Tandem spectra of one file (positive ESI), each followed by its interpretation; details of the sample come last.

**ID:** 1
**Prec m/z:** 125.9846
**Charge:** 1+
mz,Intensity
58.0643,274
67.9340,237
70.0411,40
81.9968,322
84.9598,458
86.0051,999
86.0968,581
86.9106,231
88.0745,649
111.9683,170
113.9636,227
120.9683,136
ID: Mass differences fit CO2 to 81.9968. Observed at 1.5 min.

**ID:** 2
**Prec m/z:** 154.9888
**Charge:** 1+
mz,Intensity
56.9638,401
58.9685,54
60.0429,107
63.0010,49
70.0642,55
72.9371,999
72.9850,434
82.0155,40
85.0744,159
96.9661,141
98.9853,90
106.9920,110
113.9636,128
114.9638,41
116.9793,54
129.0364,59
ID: Reads as inorganic or metal-containing ion. Confidence 0.80. Observed at 2.4 min.

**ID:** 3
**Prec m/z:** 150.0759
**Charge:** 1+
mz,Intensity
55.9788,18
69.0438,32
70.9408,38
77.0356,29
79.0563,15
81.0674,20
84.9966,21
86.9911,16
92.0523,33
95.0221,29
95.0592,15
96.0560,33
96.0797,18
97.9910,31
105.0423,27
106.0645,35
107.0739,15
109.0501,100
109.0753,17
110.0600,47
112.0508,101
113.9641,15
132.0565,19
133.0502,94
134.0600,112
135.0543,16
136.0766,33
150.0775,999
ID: Ion formula probably C6H8N5+. Observed at 3.0 min.

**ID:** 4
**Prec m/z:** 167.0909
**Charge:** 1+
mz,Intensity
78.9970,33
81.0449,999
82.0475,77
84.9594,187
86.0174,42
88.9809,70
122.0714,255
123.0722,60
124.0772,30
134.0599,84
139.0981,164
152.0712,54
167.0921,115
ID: Ion formula probably C7H11N4O+. This spectrum alone may not be enough to confirm it. Confidence 0.79. Observed at 3.0 min.
Fragment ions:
  81.0449 C4H5N2+ (C3H6N2O lost)
  122.0714 C6H8N3+ (CH3NO lost)
  139.0981 C6H11N4+ (CO lost)
  167.0921 precursor
Ranked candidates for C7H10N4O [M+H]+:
  4-amino-5-formamidomethyl-2-methylpyrimidine, Cc1ncc(CNC=O)c(N)n1 (0.46)
  none of these (0.54)

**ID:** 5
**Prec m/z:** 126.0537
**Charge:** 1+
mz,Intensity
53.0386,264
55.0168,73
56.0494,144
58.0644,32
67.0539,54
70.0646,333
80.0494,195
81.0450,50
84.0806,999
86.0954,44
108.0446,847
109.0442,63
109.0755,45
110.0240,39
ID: C6H8NO2+; most likely C6H7NO2 as [M+H]+. No structure assigned. Likely class: Pyridines and derivatives. Confidence 0.92. Observed at 3.1 min.
Fragment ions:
  53.0386 C4H5+ (C2H3NO2 lost)
  55.0168 C3H3O+ (C3H5NO lost)
  56.0494 C3H6N+ (C3H2O2 lost)
  67.0539 C5H7+ (CHNO2 lost)
  70.0646 C4H8N+ (C2O2 lost)
  80.0494 C5H6N+ (CH2O2 lost)
  108.0446 C6H6NO+ (H2O lost)

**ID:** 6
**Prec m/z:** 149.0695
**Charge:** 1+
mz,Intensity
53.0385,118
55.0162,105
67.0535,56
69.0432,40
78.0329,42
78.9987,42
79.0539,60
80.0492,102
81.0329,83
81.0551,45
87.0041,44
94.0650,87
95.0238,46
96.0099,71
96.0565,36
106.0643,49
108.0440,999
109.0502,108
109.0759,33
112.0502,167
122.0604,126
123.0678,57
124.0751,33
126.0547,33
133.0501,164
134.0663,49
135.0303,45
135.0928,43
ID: Ion formula probably C8H9N2O+. Confidence 0.87. Observed at 3.1 min.
Fragment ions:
  53.0385 C4H5+ (C4H4N2O lost)
  67.0535 C5H7+ (C3H2N2O lost)
  78.0329 C5H4N+ (C3H5NO lost)
  79.0539 C6H7+ (C2H2N2O lost)
  80.0492 C5H6N+ (C3H3NO lost)
  81.0329 C5H5O+ (C3H4N2 lost)
  94.0650 C6H8N+ (C2HNO lost)
  95.0238 C4H3N2O+ (C4H6 lost)
  106.0643 C7H8N+ (HNCO lost)
  108.0440 C6H6NO+ (C2H3N lost)
  122.0604 C7H8NO+ (HCN lost)

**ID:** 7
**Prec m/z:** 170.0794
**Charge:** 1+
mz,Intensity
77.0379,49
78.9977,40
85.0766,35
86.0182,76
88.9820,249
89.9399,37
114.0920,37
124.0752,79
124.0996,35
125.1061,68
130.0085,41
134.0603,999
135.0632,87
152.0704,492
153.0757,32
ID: Tentatively pyridoxine, Cc1ncc(CO)c(CO)c1O (C8H11NO3, [M+H]+). A better scan would help confirm this. Confidence 0.53. Observed at 3.8 min.
Fragment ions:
  77.0379 C6H5+ (C2H7NO3 lost)
  124.0752 C7H10NO+ (CH2O2 lost)
  134.0603 C8H8NO+ (2 H2O lost)
  152.0704 C8H10NO2+ (H2O lost)
Ranked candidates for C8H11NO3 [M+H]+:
  pyridoxine, Cc1ncc(CO)c(CO)c1O (0.53)
  2,5-bis(hydroxymethyl)-4-methylpyridin-3-ol, Cc1c(CO)cnc(CO)c1O (0.04)
  none of these (0.43)

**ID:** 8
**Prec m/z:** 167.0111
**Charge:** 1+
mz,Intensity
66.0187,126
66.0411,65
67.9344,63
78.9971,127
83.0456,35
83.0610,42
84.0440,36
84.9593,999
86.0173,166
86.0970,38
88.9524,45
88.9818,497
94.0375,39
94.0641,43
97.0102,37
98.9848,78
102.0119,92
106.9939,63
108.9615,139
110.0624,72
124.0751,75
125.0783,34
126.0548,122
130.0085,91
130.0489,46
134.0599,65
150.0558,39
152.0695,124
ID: Reads as inorganic or metal-containing ion. Confidence 0.80. Observed at 4.0 min.

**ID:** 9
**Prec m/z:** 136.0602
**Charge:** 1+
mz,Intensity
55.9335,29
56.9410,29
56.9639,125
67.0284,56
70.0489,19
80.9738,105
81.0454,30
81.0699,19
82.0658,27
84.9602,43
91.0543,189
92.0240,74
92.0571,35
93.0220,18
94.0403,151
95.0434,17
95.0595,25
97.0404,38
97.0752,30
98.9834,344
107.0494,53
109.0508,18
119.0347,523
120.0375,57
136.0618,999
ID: The ion is C5H6N5+. Observed at 4.1 min.

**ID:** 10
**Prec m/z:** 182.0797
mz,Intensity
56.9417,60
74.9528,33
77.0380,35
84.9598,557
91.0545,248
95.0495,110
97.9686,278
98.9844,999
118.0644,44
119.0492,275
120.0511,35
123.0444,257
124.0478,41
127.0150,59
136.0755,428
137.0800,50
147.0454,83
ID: C9H12NO3+; most likely C9H11NO3 as [M+H]+. No structure assigned. Some main peaks are unassigned, so the spectrum may be mixed. Observed at 4.1 min.

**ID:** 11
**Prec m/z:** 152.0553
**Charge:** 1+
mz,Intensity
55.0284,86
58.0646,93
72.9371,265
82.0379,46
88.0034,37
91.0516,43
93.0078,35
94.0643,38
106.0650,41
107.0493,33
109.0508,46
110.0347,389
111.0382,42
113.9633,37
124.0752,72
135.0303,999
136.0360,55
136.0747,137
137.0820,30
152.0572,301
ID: The ion is C5H6N5O+. A better scan would help confirm this. Confidence 0.98. Observed at 4.3 min.
Fragment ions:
  55.0284 C2H3N2+ (C3H3N3O lost)
  109.0508 C4H5N4+ (HNCO lost)
  110.0347 C4H4N3O+ (CH2N2 lost)
  135.0303 C5H3N4O+ (NH3 lost)
  152.0572 precursor

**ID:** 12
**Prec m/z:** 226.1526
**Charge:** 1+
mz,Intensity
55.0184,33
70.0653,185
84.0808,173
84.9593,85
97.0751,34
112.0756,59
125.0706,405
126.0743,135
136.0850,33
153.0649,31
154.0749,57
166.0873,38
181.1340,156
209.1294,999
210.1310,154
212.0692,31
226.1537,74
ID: C11H20N3O2+; most likely C11H19N3O2 as [M+H]+. No structure assigned. Observed at 4.4 min.

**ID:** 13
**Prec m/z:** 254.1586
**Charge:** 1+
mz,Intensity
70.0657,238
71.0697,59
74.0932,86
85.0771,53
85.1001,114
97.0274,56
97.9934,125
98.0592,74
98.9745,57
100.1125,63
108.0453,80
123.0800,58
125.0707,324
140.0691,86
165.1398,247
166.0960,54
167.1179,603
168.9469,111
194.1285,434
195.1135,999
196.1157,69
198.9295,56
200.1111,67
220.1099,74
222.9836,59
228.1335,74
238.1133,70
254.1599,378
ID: C11H20N5O2+; most likely C11H19N5O2 as [M+H]+. No structure assigned. Likely class: Carboxylic acids and derivatives. Confidence 0.75. Observed at 4.8 min.
Fragment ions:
  70.0657 C4H8N+
  85.1001 C6H13+
  98.0592 C5H8NO+
  100.1125 C6H14N+
  108.0453 C6H6NO+
  123.0800 C8H11O+
  125.0707 C6H9N2O+
  167.1179 C9H15N2O+ (C2H5N3O lost)
  194.1285 C10H16N3O+ (CH4N2O lost)
  195.1135 C10H15N2O2+ (CH5N3 lost)
  254.1599 precursor
Ranked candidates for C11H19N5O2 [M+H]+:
  Verpacamide A, NC(N)=NCCCC1NC(=O)C2CCCN2C1=O (0.46)
  none of these (0.54)

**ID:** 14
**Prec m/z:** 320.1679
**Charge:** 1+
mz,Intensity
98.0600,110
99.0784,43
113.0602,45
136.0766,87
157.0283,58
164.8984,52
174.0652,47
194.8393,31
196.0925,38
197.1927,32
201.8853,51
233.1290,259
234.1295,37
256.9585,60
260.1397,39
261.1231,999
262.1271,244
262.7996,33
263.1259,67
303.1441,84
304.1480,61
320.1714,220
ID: [M+H]+ of C15H21N5O3; a weak lead is N=C(N)NCCCC1NC(=O)C(Cc2ccc(O)cc2)NC1=O or something close to it. Confidence 0.63. Observed at 5.6 min.
Fragment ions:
  98.0600 C5H8NO+
  113.0602 C6H9O2+
  174.0652 C9H8N3O+
  233.1290 C13H17N2O2+ (C2H5N3O lost)
  261.1231 C14H17N2O3+ (CH5N3 lost)
  303.1441 C15H19N4O3+ (NH3 lost)
  320.1714 precursor
Ranked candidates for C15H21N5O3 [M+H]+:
  N=C(N)NCCCC1NC(=O)C(Cc2ccc(O)cc2)NC1=O (0.63)
  none of these (0.37)

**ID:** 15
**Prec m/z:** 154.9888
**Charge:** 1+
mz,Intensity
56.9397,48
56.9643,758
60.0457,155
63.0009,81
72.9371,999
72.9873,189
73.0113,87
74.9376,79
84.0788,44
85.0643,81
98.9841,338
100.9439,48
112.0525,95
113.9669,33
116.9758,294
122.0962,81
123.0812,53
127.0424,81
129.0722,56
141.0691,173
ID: Reads as inorganic or metal-containing ion. Confidence 0.80. Observed at 5.7 min.

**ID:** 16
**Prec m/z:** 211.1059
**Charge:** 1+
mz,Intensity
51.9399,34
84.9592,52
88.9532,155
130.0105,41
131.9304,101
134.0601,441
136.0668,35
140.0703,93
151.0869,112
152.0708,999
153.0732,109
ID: Ion formula probably C10H15N2O3+. A better scan would help confirm this. Confidence 0.86. Observed at 6.2 min.
Fragment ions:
  134.0601 C8H8NO+ (C2H7NO2 lost)
  140.0703 C7H10NO2+ (C3H5NO lost)
  151.0869 C8H11N2O+ (C2H4O2 lost)
  152.0708 C8H10NO2+ (C2H5NO lost)

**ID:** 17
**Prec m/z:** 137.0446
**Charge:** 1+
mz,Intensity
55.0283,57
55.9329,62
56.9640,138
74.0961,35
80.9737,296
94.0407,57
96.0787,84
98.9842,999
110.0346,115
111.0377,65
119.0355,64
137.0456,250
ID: C5H5N4O+; most likely C5H4N4O as [M+H]+. No structure assigned. Some main peaks are unassigned, so the spectrum may be mixed. Observed at 6.9 min.

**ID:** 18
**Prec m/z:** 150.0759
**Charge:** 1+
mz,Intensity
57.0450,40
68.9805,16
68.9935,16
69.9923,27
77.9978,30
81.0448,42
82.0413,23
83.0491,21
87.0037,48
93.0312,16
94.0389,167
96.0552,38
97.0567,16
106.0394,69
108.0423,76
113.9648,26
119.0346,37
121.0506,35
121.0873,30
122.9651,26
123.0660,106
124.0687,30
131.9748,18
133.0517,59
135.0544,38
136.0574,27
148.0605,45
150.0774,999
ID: Tentatively CNc1ncnc2nc[nH]c12 (C6H7N5, [M+H]+). Likely class: Imidazopyrimidines. Confidence 0.58. Observed at 7.1 min.
Fragment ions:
  57.0450 C2H5N2+ (C4H3N3 lost)
  81.0448 C4H5N2+ (C2H3N3 lost)
  96.0552 C4H6N3+ (C2H2N2 lost)
  106.0394 C5H4N3+ (CH4N2 lost)
  108.0423 C4H4N4+•
  119.0346 C5H3N4+ (CH5N lost)
  121.0506 C5H5N4+ (CH3N lost)
  123.0660 C5H7N4+ (HCN lost)
  133.0517 C6H5N4+ (NH3 lost)
  135.0544 C5H5N5+•
  150.0774 precursor
Ranked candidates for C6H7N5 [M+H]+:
  CNc1ncnc2nc[nH]c12 (0.58)
  none of these (0.42)

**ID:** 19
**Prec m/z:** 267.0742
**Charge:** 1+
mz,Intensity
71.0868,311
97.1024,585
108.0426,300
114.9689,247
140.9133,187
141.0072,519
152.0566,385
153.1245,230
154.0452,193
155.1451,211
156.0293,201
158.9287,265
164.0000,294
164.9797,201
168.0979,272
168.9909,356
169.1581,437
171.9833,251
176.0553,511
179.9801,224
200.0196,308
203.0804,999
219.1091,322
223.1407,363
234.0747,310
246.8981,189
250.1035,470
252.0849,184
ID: Fragments with one fitting formula: 156.0293 C6H6NO4+. Observed at 7.3 min.

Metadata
Sample origin: Streptomyces sp.
Preparation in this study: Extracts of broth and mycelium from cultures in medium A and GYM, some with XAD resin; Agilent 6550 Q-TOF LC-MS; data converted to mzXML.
This injection: medium: GYM; strain: CBMAI 2043; material: culture broth
Title: Endophytic Streptomyces sp. CBMAI 2043
